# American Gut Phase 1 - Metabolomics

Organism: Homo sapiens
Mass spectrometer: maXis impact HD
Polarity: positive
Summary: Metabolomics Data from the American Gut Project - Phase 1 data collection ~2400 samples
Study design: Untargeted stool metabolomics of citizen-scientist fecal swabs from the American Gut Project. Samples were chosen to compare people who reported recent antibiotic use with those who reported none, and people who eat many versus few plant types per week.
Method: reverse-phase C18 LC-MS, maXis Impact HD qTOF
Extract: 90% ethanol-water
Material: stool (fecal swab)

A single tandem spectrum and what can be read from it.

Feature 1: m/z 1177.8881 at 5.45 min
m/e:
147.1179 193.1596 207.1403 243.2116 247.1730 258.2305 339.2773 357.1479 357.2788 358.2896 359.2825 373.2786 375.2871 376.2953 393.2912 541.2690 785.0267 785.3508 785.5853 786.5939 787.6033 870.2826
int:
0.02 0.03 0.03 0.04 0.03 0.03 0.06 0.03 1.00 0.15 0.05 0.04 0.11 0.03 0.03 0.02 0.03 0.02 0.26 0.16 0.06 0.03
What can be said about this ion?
Ion formula probably C71H122N2O9P+. A better scan would help confirm this. Estimated probability 0.78.
Peak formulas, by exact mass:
357.2788 = C24H37O2+
375.2871 = C24H39O3+
786.5939 = C51H81NO3P+
